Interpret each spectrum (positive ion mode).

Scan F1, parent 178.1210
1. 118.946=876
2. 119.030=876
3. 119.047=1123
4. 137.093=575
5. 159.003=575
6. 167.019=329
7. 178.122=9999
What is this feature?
Best ion formula, uncertain: C11H16NO+. This scan alone may not settle the call. Retention 6.2 min.

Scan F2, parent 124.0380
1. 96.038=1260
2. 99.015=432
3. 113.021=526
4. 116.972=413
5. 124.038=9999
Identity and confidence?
Best ion formula, uncertain: C6H6NO2+. This scan alone may not settle the call. Retention 6.2 min.

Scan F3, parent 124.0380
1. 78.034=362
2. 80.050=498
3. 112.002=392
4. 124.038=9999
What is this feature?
[M+H]+ of C6H5NO2, probably nicotinic acid, O=C(O)c1cccnc1. Class: Pyridines and derivatives. This scan alone may not settle the call. Retention 6.2 min.
Candidates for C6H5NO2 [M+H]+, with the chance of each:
- nicotinic acid, O=C(O)c1cccnc1: 0.80
- other: 0.20
Peaks:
- m/z 78.034 C5H4N+
- m/z 80.050 C5H6N+
- m/z 124.038 C6H6NO2+ precursor

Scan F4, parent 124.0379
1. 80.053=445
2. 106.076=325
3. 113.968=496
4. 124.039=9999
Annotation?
Ion formula C6H6NO2+; adduct and structure open. This scan alone may not settle the call. Retention 6.3 min.

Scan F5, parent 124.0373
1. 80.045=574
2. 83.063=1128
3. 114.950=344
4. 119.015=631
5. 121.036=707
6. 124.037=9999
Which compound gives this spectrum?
Reads as inorganic or metal-containing ion. This scan alone may not settle the call. Retention 6.3 min.

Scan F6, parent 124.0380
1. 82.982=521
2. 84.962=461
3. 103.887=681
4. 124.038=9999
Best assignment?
Best ion formula, uncertain: C6H6NO2+. This scan alone may not settle the call. Retention 6.4 min.

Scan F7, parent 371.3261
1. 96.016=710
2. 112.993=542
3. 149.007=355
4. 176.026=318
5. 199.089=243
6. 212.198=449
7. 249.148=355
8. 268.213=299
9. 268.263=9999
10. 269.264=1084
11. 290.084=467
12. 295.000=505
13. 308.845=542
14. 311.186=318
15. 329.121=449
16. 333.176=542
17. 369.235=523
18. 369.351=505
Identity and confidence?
Ion formula C21H43N2O3+; adduct and structure open. This scan alone may not settle the call. Retention 6.5 min.
Peaks:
- m/z 268.263 C17H34NO+

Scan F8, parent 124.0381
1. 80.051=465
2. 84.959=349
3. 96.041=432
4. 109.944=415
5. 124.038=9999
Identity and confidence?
Best ion formula, uncertain: C6H6NO2+. Retention 6.7 min.

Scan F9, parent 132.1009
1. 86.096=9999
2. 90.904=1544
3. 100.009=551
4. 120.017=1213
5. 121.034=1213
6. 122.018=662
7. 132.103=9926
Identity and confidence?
[M+H]+ of C6H13NO2; a weak lead is Leucine, CC(C)CC(N)C(=O)O or something close to it. This scan alone may not settle the call. Retention 6.7 min.
Candidates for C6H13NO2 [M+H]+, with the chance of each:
- Leucine, CC(C)CC(N)C(=O)O: 0.56
- Isoleucine, CCC(C)C(N)C(=O)O: 0.06
- other: 0.38
Peaks:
- m/z 86.096 C5H12N+
- m/z 132.103 C6H14NO2+ precursor

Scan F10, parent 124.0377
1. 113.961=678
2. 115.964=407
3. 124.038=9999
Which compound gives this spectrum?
Reads as inorganic or metal-containing ion. This scan alone may not settle the call. Retention 6.7 min.

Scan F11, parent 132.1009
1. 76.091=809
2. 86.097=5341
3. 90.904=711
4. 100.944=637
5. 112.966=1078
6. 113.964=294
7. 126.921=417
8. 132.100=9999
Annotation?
Losses from the precursor: CH2O2 to 86.097. Tentative formulas, best first: C6H14NO2+ (33% of fragment height). Retention 6.7 min.

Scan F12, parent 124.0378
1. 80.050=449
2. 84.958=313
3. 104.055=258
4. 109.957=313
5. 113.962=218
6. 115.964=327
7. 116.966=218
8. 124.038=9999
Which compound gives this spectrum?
Ion formula C6H6NO2+; adduct and structure open. This scan alone may not settle the call. Retention 6.8 min.

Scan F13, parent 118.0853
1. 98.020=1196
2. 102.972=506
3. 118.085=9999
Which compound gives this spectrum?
Best ion formula, uncertain: C5H12NO2+. This scan alone may not settle the call. Retention 6.8 min.

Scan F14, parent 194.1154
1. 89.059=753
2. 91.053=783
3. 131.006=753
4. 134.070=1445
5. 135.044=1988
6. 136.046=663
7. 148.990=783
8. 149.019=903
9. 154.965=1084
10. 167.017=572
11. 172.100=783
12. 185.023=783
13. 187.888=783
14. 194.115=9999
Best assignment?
Best ion formula, uncertain: C11H16NO2+. This scan alone may not settle the call. Retention 6.8 min.

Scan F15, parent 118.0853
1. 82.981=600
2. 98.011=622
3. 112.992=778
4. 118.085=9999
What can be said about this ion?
Best ion formula, uncertain: C5H12NO2+. Retention 6.8 min.

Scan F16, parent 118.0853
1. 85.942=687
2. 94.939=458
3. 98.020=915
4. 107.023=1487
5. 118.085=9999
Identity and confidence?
Best ion formula, uncertain: C5H12NO2+. Retention 6.8 min.

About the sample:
Acquired on: maXis
Study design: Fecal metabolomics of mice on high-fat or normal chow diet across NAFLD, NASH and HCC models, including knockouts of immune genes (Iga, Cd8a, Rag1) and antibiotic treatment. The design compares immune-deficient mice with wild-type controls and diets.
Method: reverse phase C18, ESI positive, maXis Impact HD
Run type: blank
Project: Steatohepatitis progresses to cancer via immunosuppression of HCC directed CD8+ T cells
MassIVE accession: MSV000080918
